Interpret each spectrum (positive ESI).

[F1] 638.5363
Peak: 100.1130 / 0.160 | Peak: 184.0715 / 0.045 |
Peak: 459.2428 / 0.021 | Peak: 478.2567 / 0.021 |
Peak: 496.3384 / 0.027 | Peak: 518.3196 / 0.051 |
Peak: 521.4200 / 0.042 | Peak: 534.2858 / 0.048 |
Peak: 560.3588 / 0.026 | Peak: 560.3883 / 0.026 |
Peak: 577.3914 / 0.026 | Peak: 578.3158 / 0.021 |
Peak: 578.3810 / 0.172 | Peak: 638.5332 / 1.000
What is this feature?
Small ions: 100.1130 C6H14N+. RT = 1.5 min

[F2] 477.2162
Peak: 117.0094 / 0.051 | Peak: 147.0193 / 0.073 |
Peak: 165.0310 / 0.154 = C5H10O4P+ | Peak: 183.0402 / 0.202 |
Peak: 229.0031 / 0.491 = C5H11O6P2+ | Peak: 271.0475 / 0.038 |
Peak: 379.1110 / 0.174 | Peak: 417.1612 / 0.196 = C19H31O6P2+ (C3H8O lost) |
Peak: 435.1703 / 1.000 = C19H33O7P2+ (C3H6 lost) | Peak: 445.3706 / 0.077 |
Peak: 477.2154 / 0.607 = C22H39O7P2+ precursor
Which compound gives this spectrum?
Best ion formula, uncertain: C22H39O7P2+. Likely class: Benzene and substituted derivatives. RT = 3.9 min

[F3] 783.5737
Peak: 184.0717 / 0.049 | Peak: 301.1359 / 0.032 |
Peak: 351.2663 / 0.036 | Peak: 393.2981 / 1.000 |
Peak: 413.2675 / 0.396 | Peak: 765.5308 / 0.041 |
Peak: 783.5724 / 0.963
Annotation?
Likely formula C46H80O8 ([M+Na]+, ion C46H80NaO8+). RT = 4.2 min

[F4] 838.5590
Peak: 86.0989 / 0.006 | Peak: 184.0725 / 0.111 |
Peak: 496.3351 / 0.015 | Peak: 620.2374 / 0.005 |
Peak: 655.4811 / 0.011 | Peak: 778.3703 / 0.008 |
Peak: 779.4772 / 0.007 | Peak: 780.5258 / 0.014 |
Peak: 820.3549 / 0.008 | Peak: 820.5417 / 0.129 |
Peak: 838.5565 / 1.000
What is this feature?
Ion formula C46H81NO10P+; adduct and structure open. RT = 3.7 min

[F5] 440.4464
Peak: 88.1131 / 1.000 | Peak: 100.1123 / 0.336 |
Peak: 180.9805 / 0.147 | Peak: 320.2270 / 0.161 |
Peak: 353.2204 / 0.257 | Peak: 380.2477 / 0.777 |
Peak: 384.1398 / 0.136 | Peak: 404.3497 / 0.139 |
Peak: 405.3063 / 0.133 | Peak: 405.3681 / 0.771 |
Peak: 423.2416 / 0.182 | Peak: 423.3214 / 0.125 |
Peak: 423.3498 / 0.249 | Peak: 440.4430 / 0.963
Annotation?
Small ions: 100.1123 C6H14N+. RT = 2.7 min

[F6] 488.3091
Peak: 176.9930 / 0.032 = C3H7NaO5P+ | Peak: 281.2483 / 0.055 = C18H33O2+ |
Peak: 299.2596 / 0.026 = C18H35O3+ | Peak: 427.2569 / 0.092 = C21H41NaO5P+ (C2H7NO lost) |
Peak: 445.2687 / 0.494 = C21H43NaO6P+ (C2H5N lost) | Peak: 453.3932 / 0.203 |
Peak: 471.3365 / 0.025 | Peak: 471.4036 / 0.052 |
Peak: 488.3111 / 1.000 = C23H48NNaO6P+ precursor
What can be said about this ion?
Tentatively the lipid LPE O-18:1 (C23H48NO6P, [M+Na]+). RT = 2.9 min

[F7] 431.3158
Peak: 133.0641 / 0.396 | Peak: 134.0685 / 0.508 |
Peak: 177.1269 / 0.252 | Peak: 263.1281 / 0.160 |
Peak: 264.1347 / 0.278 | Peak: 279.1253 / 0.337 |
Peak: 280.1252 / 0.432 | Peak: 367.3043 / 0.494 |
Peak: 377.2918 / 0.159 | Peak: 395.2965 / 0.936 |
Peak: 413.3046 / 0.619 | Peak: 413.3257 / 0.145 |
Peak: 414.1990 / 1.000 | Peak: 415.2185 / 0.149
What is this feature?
Precursor loses H2O to 413.3046, 2 H2O to 395.2965. RT = 0.8 min

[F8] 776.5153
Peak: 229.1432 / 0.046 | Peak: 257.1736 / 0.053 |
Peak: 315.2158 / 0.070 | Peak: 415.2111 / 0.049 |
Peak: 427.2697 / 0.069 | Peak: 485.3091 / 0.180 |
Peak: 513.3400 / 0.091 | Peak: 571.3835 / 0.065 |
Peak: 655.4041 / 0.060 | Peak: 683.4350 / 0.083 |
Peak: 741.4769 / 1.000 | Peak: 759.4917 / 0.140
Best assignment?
Precursor loses NH3 to 759.4917, H2O + NH3 to 741.4769. RT = 0.8 min

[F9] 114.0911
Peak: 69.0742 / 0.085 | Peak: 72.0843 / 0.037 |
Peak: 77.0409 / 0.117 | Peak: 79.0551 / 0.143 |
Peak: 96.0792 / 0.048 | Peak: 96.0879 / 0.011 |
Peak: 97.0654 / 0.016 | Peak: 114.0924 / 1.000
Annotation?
Best ion formula, uncertain: C6H12NO+. The call may need more than this one scan. RT = 3.6 min

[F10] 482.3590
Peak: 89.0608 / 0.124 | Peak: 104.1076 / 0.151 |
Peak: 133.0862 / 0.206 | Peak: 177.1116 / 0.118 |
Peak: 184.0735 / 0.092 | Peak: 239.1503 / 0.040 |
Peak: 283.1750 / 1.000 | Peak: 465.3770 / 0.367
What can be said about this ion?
Best ion formula, uncertain: C24H53NO6P+. RT = 2.0 min

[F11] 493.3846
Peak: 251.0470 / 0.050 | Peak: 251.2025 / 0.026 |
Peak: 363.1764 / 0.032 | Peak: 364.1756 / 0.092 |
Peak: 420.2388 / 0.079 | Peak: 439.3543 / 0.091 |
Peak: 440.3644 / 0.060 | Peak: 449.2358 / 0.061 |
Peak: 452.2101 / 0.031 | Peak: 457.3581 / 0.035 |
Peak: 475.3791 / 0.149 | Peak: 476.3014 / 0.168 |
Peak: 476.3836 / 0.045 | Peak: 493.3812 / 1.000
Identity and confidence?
Precursor loses 3 H2O to 439.3543. RT = 1.6 min

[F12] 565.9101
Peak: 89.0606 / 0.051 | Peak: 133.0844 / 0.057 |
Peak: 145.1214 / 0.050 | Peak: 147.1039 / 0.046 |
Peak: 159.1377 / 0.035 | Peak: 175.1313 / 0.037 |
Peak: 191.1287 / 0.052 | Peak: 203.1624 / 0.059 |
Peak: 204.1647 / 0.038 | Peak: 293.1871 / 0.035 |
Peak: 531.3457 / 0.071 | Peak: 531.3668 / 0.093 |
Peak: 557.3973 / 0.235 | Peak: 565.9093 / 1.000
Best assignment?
Small ions: 89.0606 C4H9O2+. Often a marker: 89.0606 (polyethylene glycol unit); isomers are possible. RT = 0.7 min

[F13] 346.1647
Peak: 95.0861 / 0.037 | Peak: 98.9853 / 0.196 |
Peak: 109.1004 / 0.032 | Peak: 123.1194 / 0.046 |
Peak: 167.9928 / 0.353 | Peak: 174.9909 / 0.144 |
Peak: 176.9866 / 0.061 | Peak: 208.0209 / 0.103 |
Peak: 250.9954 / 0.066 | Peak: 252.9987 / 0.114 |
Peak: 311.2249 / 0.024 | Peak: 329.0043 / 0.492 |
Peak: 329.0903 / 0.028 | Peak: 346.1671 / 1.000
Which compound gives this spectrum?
Best ion formula, uncertain: C19H24NO5+. The call may need more than this one scan. RT = 4.6 min

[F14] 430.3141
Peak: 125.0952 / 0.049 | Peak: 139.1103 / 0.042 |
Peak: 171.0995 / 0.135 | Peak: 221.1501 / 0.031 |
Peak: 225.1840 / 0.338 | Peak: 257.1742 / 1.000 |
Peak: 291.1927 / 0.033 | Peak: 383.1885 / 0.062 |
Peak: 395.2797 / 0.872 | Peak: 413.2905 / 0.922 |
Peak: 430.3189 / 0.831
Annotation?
Tentative formulas, best first: C23H44NO6+, score 0.57. Top candidate: [M+NH4]+ of C23H40O6. Assuming C23H44NO6+: main product ions: 413.2905 C23H41O6+, 395.2797 C23H39O5+, 257.1742 C14H25O4+, 225.1840 C14H25O2+, 125.0952 C8H13O+. RT = 1.9 min

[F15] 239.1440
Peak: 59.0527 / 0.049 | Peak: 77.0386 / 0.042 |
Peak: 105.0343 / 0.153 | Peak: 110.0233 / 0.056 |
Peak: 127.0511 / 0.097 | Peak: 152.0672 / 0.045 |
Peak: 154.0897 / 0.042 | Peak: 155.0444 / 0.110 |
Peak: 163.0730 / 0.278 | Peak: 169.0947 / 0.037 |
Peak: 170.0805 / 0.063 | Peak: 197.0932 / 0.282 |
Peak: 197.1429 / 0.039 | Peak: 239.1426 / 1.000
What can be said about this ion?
Small ions: 77.0386 C6H5+. RT = 4.3 min

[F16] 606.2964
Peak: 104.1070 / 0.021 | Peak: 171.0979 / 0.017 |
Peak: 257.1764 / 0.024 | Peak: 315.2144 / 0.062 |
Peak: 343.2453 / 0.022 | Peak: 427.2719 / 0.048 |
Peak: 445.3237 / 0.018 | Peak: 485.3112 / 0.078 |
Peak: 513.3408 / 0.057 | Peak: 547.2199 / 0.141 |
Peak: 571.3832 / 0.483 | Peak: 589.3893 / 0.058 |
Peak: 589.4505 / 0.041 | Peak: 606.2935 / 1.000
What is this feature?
Ion formula C30H50KNO7P+; adduct and structure open. This ion alone may not settle the call. RT = 1.3 min

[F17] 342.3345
Peak: 83.0866 / 0.066 | Peak: 125.0941 / 0.065 |
Peak: 149.1310 / 0.068 | Peak: 177.1611 / 0.074 |
Peak: 181.1585 / 0.098 = C12H21O+ | Peak: 191.1806 / 0.088 |
Peak: 199.1717 / 0.117 | Peak: 227.1992 / 0.066 |
Peak: 241.2134 / 0.087 | Peak: 269.2388 / 0.134 |
Peak: 289.2938 / 0.071 | Peak: 307.2976 / 0.191 |
Peak: 325.3086 / 1.000 = C21H41O2+ (NH3 lost) | Peak: 342.3382 / 0.394 = C21H44NO2+ precursor
Annotation?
Ion formula C21H44NO2+; adduct and structure open. This scan alone may not settle the call. RT = 4.0 min.
Chance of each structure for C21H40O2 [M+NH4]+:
10-[(1R,2S)-2-octylcyclopropyl]decanoic acid, CCCCCCCCC1CC1CCCCCCCCCC(=O)O (0.08)
not listed (0.92)

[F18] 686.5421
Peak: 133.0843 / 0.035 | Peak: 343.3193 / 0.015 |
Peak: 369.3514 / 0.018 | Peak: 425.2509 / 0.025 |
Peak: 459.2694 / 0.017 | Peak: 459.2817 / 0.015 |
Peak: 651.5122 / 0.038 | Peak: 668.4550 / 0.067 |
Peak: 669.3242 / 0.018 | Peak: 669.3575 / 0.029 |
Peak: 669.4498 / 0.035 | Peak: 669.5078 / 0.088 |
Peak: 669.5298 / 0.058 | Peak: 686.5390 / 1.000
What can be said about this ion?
Unknown. RT = 2.8 min

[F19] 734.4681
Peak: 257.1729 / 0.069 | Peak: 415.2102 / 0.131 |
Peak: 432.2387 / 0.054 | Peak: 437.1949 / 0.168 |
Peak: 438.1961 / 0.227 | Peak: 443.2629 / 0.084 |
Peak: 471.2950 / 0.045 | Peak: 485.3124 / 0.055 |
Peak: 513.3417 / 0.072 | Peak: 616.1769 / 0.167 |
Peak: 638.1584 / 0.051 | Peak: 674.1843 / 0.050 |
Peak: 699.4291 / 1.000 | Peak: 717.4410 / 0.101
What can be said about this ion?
Precursor loses NH3 to 717.4410, H2O + NH3 to 699.4291. RT = 0.8 min

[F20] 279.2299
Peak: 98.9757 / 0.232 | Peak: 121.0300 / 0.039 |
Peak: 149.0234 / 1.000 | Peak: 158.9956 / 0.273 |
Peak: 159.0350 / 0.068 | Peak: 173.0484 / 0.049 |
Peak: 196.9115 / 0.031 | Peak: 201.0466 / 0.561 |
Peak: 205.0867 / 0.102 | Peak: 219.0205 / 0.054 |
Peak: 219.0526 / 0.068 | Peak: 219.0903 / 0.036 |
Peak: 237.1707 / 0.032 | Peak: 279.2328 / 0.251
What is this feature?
Best ion formula, uncertain: C18H31O2+. May be an in-source fragment. Much of the strong signal is not assigned to this ion. RT = 2.2 min

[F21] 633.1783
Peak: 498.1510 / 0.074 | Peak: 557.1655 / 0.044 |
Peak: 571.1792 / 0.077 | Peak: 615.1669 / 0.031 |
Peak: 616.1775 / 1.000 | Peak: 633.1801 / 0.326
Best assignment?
Tentative formulas, best first: C23H38O18P+, score 0.68. Top candidate: [M+H]+ of C23H37O18P. Assuming C23H38O18P+: peaks explained: 571.1792 C22H36O15P+, 557.1655 C21H34O15P+. RT = 2.4 min

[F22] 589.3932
Peak: 171.1009 / 0.039 | Peak: 211.1329 / 0.033 |
Peak: 257.1744 / 0.054 = C14H25O4+ | Peak: 298.2086 / 0.032 |
Peak: 315.2159 / 0.169 = C17H31O5+ | Peak: 343.2498 / 0.047 = C19H35O5+ |
Peak: 427.2683 / 0.041 = C23H39O7+ | Peak: 485.3073 / 0.149 |
Peak: 513.3425 / 0.127 = C28H49O8+ (C3H8O2 lost) | Peak: 529.3220 / 0.037 |
Peak: 554.3814 / 0.046 | Peak: 557.3767 / 0.052 |
Peak: 571.3834 / 1.000 = C31H55O9+ (H2O lost) | Peak: 572.3890 / 0.112
Best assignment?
Best ion formula, uncertain: C31H57O10+. This ion alone may not settle the call. RT = 1.0 min

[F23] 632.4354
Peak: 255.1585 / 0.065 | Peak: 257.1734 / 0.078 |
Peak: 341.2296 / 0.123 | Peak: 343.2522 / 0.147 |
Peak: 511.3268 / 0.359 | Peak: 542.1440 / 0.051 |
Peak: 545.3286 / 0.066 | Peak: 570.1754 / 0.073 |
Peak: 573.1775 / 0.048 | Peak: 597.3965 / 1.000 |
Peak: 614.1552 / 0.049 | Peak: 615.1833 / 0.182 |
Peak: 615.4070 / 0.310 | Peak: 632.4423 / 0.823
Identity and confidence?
Precursor loses NH3 to 615.4070, H2O + NH3 to 597.3965. RT = 1.2 min

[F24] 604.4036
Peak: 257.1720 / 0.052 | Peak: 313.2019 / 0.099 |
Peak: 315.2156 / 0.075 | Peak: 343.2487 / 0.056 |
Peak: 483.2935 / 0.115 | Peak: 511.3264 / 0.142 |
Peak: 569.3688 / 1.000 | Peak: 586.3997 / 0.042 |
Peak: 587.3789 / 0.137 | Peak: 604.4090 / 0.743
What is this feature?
Precursor loses NH3 to 587.3789, H2O + NH3 to 569.3688. RT = 0.9 min

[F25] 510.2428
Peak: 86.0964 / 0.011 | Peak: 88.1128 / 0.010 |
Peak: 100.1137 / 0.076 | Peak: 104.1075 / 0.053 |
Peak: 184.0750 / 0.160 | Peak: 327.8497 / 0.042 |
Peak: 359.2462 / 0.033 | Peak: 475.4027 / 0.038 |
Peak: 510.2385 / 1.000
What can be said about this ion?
Small ions: 104.1075 C5H14NO+, 88.1128 C5H14N+, 86.0964 C5H12N+. Often a marker: 104.1075 (choline); isomers are possible. RT = 3.6 min

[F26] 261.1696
Peak: 55.0580 / 0.046 | Peak: 69.0712 / 0.049 |
Peak: 83.0871 / 0.117 | Peak: 96.9227 / 0.362 |
Peak: 111.0809 / 0.081 = C7H11O+ | Peak: 120.9663 / 0.049 |
Peak: 129.0941 / 0.046 | Peak: 139.0756 / 0.089 = C8H11O2+ |
Peak: 139.1117 / 0.050 = C9H15O+ | Peak: 157.0853 / 0.485 = C8H13O3+ |
Peak: 185.1167 / 0.095 = C10H17O3+ (C3H8O2 lost) | Peak: 225.1480 / 0.058 = C13H21O3+ (2 H2O lost) |
Peak: 243.1585 / 1.000 = C13H23O4+ (H2O lost) | Peak: 261.1682 / 0.177 = C13H25O5+ precursor
What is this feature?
Best ion formula, uncertain: C13H25O5+. RT = 0.4 min.
Chance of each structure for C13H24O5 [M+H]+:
8-(5-hydroxypentoxy)-8-oxooctanoic acid, O=C(O)CCCCCCC(=O)OCCCCCO (0.20)
CC(C)(CO)COC(=O)CC(C(=O)O)C(C)(C)C (0.03)
not listed (0.77)

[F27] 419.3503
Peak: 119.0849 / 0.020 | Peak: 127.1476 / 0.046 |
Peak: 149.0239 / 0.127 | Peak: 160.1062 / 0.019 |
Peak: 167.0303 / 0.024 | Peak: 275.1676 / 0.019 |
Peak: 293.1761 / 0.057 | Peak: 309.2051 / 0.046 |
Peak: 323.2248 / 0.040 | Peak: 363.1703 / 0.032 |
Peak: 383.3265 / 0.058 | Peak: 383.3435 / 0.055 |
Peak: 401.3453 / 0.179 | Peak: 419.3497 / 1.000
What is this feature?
Small ions: 127.1476 C9H19+, 119.0849 C9H11+. RT = 3.1 min

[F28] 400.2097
Peak: 88.0771 / 0.090 | Peak: 88.1128 / 1.000 |
Peak: 119.0853 / 0.056 = C9H11+ | Peak: 133.0646 / 0.184 = C9H9O+ |
Peak: 159.1152 / 0.074 | Peak: 187.1110 / 0.186 = C13H15O+ |
Peak: 233.1178 / 0.220 = C14H17O3+ | Peak: 239.1310 / 0.142 = C16H17NO+• |
Peak: 299.1525 / 0.068 | Peak: 337.1769 / 0.053 |
Peak: 344.1303 / 0.036 | Peak: 365.2951 / 0.035 |
Peak: 383.1825 / 0.084 | Peak: 400.2124 / 0.152 = C23H30NO5+ precursor
What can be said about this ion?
Best ion formula, uncertain: C23H30NO5+. RT = 1.0 min

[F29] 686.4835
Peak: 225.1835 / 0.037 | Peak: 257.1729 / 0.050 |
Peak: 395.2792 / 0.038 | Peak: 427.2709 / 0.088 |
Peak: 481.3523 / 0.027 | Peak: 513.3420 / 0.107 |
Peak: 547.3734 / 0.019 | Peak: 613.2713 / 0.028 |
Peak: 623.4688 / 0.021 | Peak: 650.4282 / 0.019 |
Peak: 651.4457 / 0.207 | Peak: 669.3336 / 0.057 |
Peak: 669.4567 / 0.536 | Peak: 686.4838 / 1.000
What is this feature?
Precursor loses NH3 to 669.4567, H2O + NH3 to 651.4457. RT = 3.2 min

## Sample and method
Sample origin: Homo sapiens
This injection: material: postmortem serum; clinical group: Sudden Infant Death Syndrome; method: positive mode
Project: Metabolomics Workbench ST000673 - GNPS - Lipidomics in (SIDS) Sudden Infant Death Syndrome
